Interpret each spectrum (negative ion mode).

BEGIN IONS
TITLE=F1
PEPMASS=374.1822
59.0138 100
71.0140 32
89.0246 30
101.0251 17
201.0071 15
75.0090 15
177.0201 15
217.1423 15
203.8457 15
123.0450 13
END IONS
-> Tentative formulas, best first: C17H28NO8- 0.85. Under C17H28NO8-: fragment formulas: 177.0201 C9H5O4-, 123.0450 C7H7O2-, 101.0251 C4H5O3-, 89.0246 C3H5O3-, 75.0090 C2H3O3-, 71.0140 C3H3O2-, 59.0138 C2H3O2-. Energy setting: 27.5.

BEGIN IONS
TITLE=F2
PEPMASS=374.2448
374.2452 100 precursor
232.1093 9 C12H14N3O2-
290.1875 2 C16H24N3O2- (C5H8O lost)
217.0030 2
316.1662 2 C17H22N3O3- (C4H10 lost)
331.1886 1
59.0138 1 C2H3O2-
289.1797 1 C16H23N3O2-•
101.0608 1 C5H9O2-
233.1134 1
END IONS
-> Likely formula C21H33N3O3 ([M-H]-, ion C21H32N3O3-). Confidence 0.80. Energy setting: 27.5.
Structure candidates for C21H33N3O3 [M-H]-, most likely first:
CC(C)(C)C(=O)Nc1cc(NC(=O)C(C)(C)C)cc(NC(=O)C(C)(C)C)c1: 47%
CC(C)(C)C(=O)Nc1ccc(NC(=O)C(C)(C)C)c(NC(=O)C(C)(C)C)c1: 4%
N-[3,5-bis(2-methylbutanoylamino)phenyl]-2-methylbutanamide, CCC(C)C(=O)Nc1cc(NC(=O)C(C)CC)cc(NC(=O)C(C)CC)c1: 4%
not listed: 45%

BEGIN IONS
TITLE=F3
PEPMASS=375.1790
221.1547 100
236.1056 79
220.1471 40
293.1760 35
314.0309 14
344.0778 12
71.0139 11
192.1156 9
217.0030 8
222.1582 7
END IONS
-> Fragments with one fitting formula: 71.0139 C3H3O2-. Energy setting: 27.5.

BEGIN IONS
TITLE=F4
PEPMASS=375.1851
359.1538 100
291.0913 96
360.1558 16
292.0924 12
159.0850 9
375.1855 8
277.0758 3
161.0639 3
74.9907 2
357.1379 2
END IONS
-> Tentative formulas, best first: C19H27N4O2S- 0.08. Energy setting: 27.5.

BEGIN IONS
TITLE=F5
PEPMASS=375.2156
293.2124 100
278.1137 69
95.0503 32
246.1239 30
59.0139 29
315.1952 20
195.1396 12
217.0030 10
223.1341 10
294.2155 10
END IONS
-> Precursor loses C2H4O2 to 315.1952. Fragments with one fitting formula: 95.0503 C6H7O-, 59.0139 C2H3O2-. Energy setting: 27.5.

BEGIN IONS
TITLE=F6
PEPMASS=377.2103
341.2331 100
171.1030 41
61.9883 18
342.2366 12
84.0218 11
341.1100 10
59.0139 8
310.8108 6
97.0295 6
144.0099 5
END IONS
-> Precursor loses HCl to 341.2331. Fragments with one fitting formula: 171.1030 C9H15O3-, 97.0295 C5H5O2-, 59.0139 C2H3O2-. Energy setting: 27.5.

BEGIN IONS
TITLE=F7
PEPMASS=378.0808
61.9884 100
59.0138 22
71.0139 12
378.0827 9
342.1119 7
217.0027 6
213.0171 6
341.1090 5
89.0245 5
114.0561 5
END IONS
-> Fragments with one fitting formula: 114.0561 C5H8NO2-, 89.0245 C3H5O3-, 71.0139 C3H3O2-, 59.0138 C2H3O2-. Energy setting: 27.5.

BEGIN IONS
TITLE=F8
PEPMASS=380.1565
380.1567 100 precursor
146.0825 56 C6H12NO3-
71.0139 40 C3H3O2-
151.0402 33 C8H7O3-
59.0139 31 C2H3O2-
313.0933 19 C14H17O8- (CH9NO2 lost)
150.0324 12 C8H6O3-•
101.0245 10 C4H5O3-
89.0245 9 C3H5O3-
99.0453 9 C5H7O2-
END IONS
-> [M-H]- of C15H27NO10; a weak lead is CC(C)(COC1OC(CO)C(O)C(O)C1O)C(O)C(=O)NCCC(=O)O or something close to it. Confidence 0.68. Energy setting: 27.5.
Structure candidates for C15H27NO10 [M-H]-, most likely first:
CC(C)(COC1OC(CO)C(O)C(O)C1O)C(O)C(=O)NCCC(=O)O: 68%
not listed: 32%

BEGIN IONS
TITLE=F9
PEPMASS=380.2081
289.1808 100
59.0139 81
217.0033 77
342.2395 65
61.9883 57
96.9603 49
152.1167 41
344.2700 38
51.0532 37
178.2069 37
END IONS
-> Tentative composition C20H30NO6-. Much of the strong signal is not assigned to this ion. Energy setting: 27.5.

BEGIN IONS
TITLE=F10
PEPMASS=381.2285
249.1862 100 C16H25O2-
250.1904 10
61.9883 6
131.0352 5 C5H7O4-
59.0138 5 C2H3O2-
73.0296 5 C3H5O2-
END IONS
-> Likely formula C21H34O6 ([M-H]-, ion C21H33O6-). Confidence 0.72. Energy setting: 27.5.

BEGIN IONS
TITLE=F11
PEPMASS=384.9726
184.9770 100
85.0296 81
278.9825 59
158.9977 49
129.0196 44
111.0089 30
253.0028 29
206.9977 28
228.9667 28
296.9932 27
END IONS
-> Fragments with one fitting formula: 129.0196 C5H5O4-, 111.0089 C5H3O3-, 85.0296 C4H5O2-. Tentative formulas, best first: C10H11O12P2- 0.37. Energy setting: 27.5.

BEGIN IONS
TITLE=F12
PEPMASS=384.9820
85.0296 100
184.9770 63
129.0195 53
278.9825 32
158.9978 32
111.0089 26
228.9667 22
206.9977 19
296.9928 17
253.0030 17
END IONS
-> Fragments with one fitting formula: 129.0195 C5H5O4-, 111.0089 C5H3O3-, 85.0296 C4H5O2-. Energy setting: 27.5.

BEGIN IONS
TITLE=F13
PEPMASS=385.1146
223.0614 100 C11H11O5-
85.0296 89 C4H5O2-
149.0245 61 C8H5O3-
164.0482 52 C9H8O3-•
59.0139 35 C2H3O2-
209.0301 34 C6H9O8-
191.0199 27 C6H7O7-
208.0380 26 C10H8O5-•
179.0714 21 C10H11O3-
71.0139 14 C3H3O2-
END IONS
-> [M-H]- of C17H22O10; a weak lead is Sinapoylhexoside, COc1cc(C=CC(=O)OC2OC(CO)C(O)C(O)C2O)cc(OC)c1O or something close to it. Confidence 0.51. Energy setting: 27.5.

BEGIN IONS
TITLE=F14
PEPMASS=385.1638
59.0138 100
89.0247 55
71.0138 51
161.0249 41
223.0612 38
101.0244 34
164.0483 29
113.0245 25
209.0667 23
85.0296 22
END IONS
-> Fragments with one fitting formula: 113.0245 C5H5O3-, 101.0244 C4H5O3-, 89.0247 C3H5O3-, 85.0296 C4H5O2-, 71.0138 C3H3O2-, 59.0138 C2H3O2-. Often a marker: 113.0245 (hexuronic acid or hexose fragment), 89.0247 (lactate); isomers are possible. Tentative formulas, best first: C22H25O6- 0.40. Energy setting: 27.5.

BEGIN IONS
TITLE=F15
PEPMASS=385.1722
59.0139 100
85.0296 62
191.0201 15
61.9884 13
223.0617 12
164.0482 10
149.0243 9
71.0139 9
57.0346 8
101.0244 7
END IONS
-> Fragments with one fitting formula: 101.0244 C4H5O3-, 85.0296 C4H5O2-, 71.0139 C3H3O2-, 59.0139 C2H3O2-, 57.0346 C3H5O-. Tentative formulas, best first: C15H29O11- 0.43; C16H25N4O7- 0.20. Energy setting: 27.5.

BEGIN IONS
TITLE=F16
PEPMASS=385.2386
249.1863 100 C16H25O2-
250.1893 8
59.0138 7 C2H3O2-
205.1967 2
172.1536 2
END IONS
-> Likely formula C24H34O4 ([M-H]-, ion C24H33O4-). Confidence 0.87. Energy setting: 27.5.

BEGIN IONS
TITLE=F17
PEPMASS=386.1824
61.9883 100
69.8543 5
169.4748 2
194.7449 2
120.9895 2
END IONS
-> Tentative composition C18H28NO8-. Confidence 0.59. Energy setting: 27.5.

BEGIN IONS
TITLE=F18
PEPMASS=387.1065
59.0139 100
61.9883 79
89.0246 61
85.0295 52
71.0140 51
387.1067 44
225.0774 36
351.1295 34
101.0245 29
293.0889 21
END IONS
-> Precursor loses HCl to 351.1295. Fragments with one fitting formula: 101.0245 C4H5O3-, 89.0246 C3H5O3-, 85.0295 C4H5O2-, 71.0140 C3H3O2-, 59.0139 C2H3O2-. Often a marker: 89.0246 (lactate); isomers are possible. Energy setting: 27.5.

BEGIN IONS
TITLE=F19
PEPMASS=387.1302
207.0664 100 C11H11O4-
59.0138 81 C2H3O2-
192.0430 51 C10H8O4-•
177.0195 38 C9H5O4-
89.0245 31 C3H5O3-
71.0139 27 C3H3O2-
129.1035 21
101.0246 19 C4H5O3-
96.9603 15
387.1297 13 precursor
END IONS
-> [M-H]- of C17H24O10; a weak lead is COc1cc(C(=O)CCOC2OC(CO)C(O)C(O)C2O)cc(OC)c1O or something close to it. Confidence 0.51. Energy setting: 27.5.
Structure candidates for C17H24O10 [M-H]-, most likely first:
COc1cc(C(=O)CCOC2OC(CO)C(O)C(O)C2O)cc(OC)c1O: 19%
not listed: 81%

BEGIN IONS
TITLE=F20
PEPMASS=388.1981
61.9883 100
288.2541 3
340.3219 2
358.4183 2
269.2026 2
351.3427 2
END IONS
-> Tentative formulas, best first: C18H30NO8- 0.44. Energy setting: 27.5.

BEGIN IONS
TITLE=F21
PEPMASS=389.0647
191.0563 100 C7H11O6-
353.0879 34 C16H17O9- (HCl lost)
59.0139 27 C2H3O2-
93.0347 21 C6H5O-
135.0454 21 C8H7O2-
173.0456 19 C7H9O5-
85.0296 9 C4H5O2-
179.0351 8 C9H7O4-
71.0138 8 C3H3O2-
101.0246 5 C4H5O3-
END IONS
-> [M+Cl]- of C16H18O9; best candidate, uncertain: Chlorogenic Acid, O=C(C=Cc1ccc(O)c(O)c1)OC1CC(O)(C(=O)O)CC(O)C1O. Class: Organooxygen compounds. Confidence 0.55. Energy setting: 27.5.
Structure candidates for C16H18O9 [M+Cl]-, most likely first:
Chlorogenic Acid, O=C(C=Cc1ccc(O)c(O)c1)OC1CC(O)(C(=O)O)CC(O)C1O: 55%
Cryptochlorogenic acid, O=C(C=Cc1ccc(O)c(O)c1)OC1C(O)CC(O)(C(=O)O)CC1O: 14%
1-Caffeoylquinic acid, O=C(C=Cc1ccc(O)c(O)c1)OC1(C(=O)O)CC(O)C(O)C(O)C1: 8%
O=C(C=Cc1ccc(O)c(O)c1)OC(=O)C1(O)CC(O)C(O)C(O)C1: 7%
not listed: 16%

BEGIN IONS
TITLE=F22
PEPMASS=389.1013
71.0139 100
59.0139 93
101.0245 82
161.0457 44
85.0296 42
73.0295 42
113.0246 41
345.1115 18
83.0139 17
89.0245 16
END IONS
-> Precursor loses CO2 to 345.1115. Fragments with one fitting formula: 113.0246 C5H5O3-, 101.0245 C4H5O3-, 89.0245 C3H5O3-, 85.0296 C4H5O2-, 83.0139 C4H3O2-, 73.0295 C3H5O2-, 71.0139 C3H3O2-, 59.0139 C2H3O2-. Often a marker: 113.0246 (hexuronic acid or hexose fragment), 89.0245 (lactate); isomers are possible. Tentative formulas, best first: C16H22O9P- 0.45; C23H17O6- 0.11; C15H21N2O8S- 0.09. Energy setting: 27.5.

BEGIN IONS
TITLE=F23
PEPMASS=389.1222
353.1459 100 C14H25O10- (HCl lost)
59.0139 78 C2H3O2-
389.1231 72 precursor
85.0295 66 C4H5O2-
188.9698 44
71.0139 39 C3H3O2-
89.0246 32 C3H5O3-
282.9754 30
129.0199 29 C5H5O4-
221.1040 25 C9H17O6-
END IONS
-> Likely CCCOC1OC(CO)C(O)C(O)C1OC1OCC(O)C(O)C1O or a close isomer (C14H26O10, [M+Cl]-). Confidence 0.81. Energy setting: 27.5.
Structure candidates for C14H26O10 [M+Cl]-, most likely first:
CCCOC1OC(CO)C(O)C(O)C1OC1OCC(O)C(O)C1O: 81%
not listed: 19%

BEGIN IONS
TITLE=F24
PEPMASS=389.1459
59.0139 100 C2H3O2-
167.0716 30 C9H11O3-
152.0481 18 C8H8O3-•
166.0512 15
71.0139 7 C3H3O2-
161.0460 5 C6H9O5-
101.0245 4
113.0248 3
85.0296 2
73.0297 2
END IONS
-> [M+CH3COO]- of C15H22O8; a weak lead is COc1cc(CCO)ccc1OC1OC(CO)C(O)C(O)C1O or something close to it. Confidence 0.60. Energy setting: 27.5.
Structure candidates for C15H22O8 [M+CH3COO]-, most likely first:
COc1cc(CCO)ccc1OC1OC(CO)C(O)C(O)C1O: 60%
not listed: 40%

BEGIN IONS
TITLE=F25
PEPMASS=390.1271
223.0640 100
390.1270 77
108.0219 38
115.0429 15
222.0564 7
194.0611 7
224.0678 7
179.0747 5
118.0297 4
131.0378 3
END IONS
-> Tentative formulas, best first: C19H18F2N3O4- 0.09. Energy setting: 27.5.

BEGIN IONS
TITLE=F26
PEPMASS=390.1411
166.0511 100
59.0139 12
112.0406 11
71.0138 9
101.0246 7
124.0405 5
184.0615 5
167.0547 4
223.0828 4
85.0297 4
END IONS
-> Tentative formulas, best first: C16H24NO10- 0.80. Under C16H24NO10-: fragments: 223.0828 C8H15O7-, 184.0615 C8H10NO4-, 166.0511 C8H8NO3-, 124.0405 C6H6NO2-, 112.0406 C5H6NO2-, 101.0246 C4H5O3-, 71.0138 C3H3O2-, 59.0139 C2H3O2-. Energy setting: 27.5.

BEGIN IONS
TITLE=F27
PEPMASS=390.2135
61.9884 100
59.0137 26 C2H3O2-
123.9491 8
193.9464 8
50.0299 7
107.1110 6
END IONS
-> Tentative composition C18H32NO8-. Confidence 0.68. Energy setting: 27.5.

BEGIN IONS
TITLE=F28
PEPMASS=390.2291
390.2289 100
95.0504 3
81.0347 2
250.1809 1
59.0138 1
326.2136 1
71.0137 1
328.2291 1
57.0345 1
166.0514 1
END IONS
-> Precursor loses CH2O2 + H2O to 326.2136. Tentative formulas, best first: C22H32NO5- 0.74. Top candidate: [M-H]- of C22H33NO5. Under C22H32NO5-: main product ions: 328.2291 C21H30NO2-, 326.2136 C21H28NO2-, 250.1809 C15H24NO2-, 166.0514 C8H8NO3-, 95.0504 C6H7O-, 81.0347 C5H5O-, 71.0137 C3H3O2-, 59.0138 C2H3O2-, 57.0345 C3H5O-. Energy setting: 27.5.

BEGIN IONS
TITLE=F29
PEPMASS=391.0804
193.0507 100 C10H9O4-
134.0375 55 C8H6O2-•
178.0272 26 C9H6O4-•
59.0138 18 C2H3O2-
149.0609 16 C9H9O2-
194.0536 6
355.1038 5 C16H19O9- (HCl lost)
71.0138 4 C3H3O2-
137.0244 3
101.0246 3
END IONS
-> [M+Cl]- of C16H20O9; a weak lead is COc1cc(C=CC(=O)O)ccc1OC1OC(CO)C(O)C(O)C1O or something close to it. Confidence 0.52. Energy setting: 27.5.
Structure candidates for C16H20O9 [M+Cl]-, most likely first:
COc1cc(C=CC(=O)O)ccc1OC1OC(CO)C(O)C(O)C1O: 6%
COc1ccc(C=CC(=O)O)c(OC2OC(CO)C(O)C(O)C2O)c1: 5%
not listed: 89%

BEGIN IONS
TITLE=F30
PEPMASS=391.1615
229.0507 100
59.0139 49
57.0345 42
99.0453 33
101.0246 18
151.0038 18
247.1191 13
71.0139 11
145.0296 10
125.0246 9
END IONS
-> Fragments with one fitting formula: 125.0246 C6H5O3-, 101.0246 C4H5O3-, 99.0453 C5H7O2-, 71.0139 C3H3O2-, 59.0139 C2H3O2-, 57.0345 C3H5O-. Tentative formulas, best first: C18H23N4O6- 0.31. Energy setting: 27.5.

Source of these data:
Study organism: Aconitum carmichaelii
Acquired on: Q Exactive
Title: Reference metabolome of Aconitum carmichaelii, several tissues, redundant spectra removed
